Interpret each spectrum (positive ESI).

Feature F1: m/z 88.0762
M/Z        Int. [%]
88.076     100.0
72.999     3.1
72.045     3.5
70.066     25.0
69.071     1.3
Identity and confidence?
Composition C4H10NO+; not identified further. Eluted at 1207 s.
Peaks:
88.076 = C4H10NO+ (precursor)
72.045 = C3H6NO+ loss of CH4
70.066 = C4H8N+ loss of H2O
Possible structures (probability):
Diethanolamine, OCCNCCO as [M+H-H2O]+ 0.28
1,2-dimethylaziridin-2-ol, CN1CC1(C)O as [M+H]+ 0.05
2-(1-Aziridinyl)ethanol, OCCN1CC1 as [M+H]+ 0.04
other 0.63

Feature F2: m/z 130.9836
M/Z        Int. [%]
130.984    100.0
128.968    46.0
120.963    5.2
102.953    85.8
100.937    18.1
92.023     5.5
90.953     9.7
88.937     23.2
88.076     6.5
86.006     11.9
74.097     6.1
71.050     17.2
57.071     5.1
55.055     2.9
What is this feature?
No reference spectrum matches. No formula scored well. Precursor loses C2H4 to 102.953, C3H6 to 88.937. Eluted at 1208 s.

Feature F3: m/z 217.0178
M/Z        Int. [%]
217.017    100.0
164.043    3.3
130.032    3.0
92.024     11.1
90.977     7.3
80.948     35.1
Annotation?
Likely inorganic or metal-containing ion. Eluted at 1209 s.

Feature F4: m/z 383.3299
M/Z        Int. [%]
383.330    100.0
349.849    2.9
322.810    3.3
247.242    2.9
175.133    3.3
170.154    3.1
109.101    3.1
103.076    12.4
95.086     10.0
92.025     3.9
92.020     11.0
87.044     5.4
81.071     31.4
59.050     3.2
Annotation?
Best ion formula, uncertain: C27H43O+. Eluted at 1211 s.
Peaks:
383.330 = C27H43O+ (precursor)
247.242 = C18H31+
109.101 = C8H13+
95.086 = C7H11+
92.025 = C6H4O+•
81.071 = C6H9+
59.050 = C3H7O+
Possible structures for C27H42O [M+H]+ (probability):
3,5-cholestadien-7-one, CC(C)CCCC(C)C1CCC2C3C(=O)C=C4C=CCCC4(C)C3CCC12C 0.41
other 0.59

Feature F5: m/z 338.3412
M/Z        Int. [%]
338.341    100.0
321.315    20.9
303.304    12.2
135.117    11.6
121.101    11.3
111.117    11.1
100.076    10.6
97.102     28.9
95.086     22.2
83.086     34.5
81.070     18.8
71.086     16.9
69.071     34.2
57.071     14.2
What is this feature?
Likely formula C22H43NO ([M+H]+, ion C22H44NO+). Class: Fatty Acyls. Eluted at 1213 s.
Peaks:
338.341 = C22H44NO+ (precursor)
135.117 = C10H15+
121.101 = C9H13+
111.117 = C8H15+
100.076 = C5H10NO+
97.102 = C7H13+
95.086 = C7H11+
83.086 = C6H11+
81.070 = C6H9+
71.086 = C5H11+
69.071 = C5H9+
57.071 = C4H9+

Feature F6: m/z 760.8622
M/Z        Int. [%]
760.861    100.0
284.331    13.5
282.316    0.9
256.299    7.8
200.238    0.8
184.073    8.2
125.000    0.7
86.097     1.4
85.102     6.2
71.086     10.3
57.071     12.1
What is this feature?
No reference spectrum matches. No formula scored well. Fragments with one fitting formula: 86.097 C5H12N+, 85.102 C6H13+, 71.086 C5H11+. Eluted at 1213 s.

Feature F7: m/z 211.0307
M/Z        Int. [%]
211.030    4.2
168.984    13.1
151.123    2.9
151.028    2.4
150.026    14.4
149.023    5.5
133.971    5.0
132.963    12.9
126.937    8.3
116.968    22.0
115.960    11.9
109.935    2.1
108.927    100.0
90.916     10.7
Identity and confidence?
Likely inorganic or metal-containing ion. Eluted at 1215 s.

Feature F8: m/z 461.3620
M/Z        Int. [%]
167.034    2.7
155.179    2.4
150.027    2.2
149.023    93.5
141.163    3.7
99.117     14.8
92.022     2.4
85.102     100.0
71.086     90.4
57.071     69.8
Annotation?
Tentatively CC(C)CCCCCCCCOC(=O)c1ccccc1C(=O)OCCCCCCCC(C)C or a related isomer (C29H48O4, [M+H]+). Class: Benzene and substituted derivatives. Eluted at 1215 s.
Peaks:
149.023 = C8H5O3+
99.117 = C7H15+
85.102 = C6H13+
71.086 = C5H11+
57.071 = C4H9+
Possible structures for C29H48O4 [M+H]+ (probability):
CC(C)CCCCCCCCOC(=O)c1ccccc1C(=O)OCCCCCCCC(C)C 0.16
1-O-decyl 2-O-undecyl benzene-1,2-dicarboxylate, CCCCCCCCCCCOC(=O)c1ccccc1C(=O)OCCCCCCCCCC 0.08
CC(C)CCCCCCCCCCOC(=O)c1ccccc1C(=O)OCCCCCC(C)C 0.05
1-O-decyl 2-O-(9-methyldecyl) benzene-1,2-dicarboxylate, CCCCCCCCCCOC(=O)c1ccccc1C(=O)OCCCCCCCCC(C)C 0.04
2-O-(8-methylnonyl) 1-O-undecyl benzene-1,2-dicarboxylate, CCCCCCCCCCCOC(=O)c1ccccc1C(=O)OCCCCCCCC(C)C 0.03
other 0.64

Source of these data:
Source: Homo sapiens
Acquired on: Q-Exactive MS
Study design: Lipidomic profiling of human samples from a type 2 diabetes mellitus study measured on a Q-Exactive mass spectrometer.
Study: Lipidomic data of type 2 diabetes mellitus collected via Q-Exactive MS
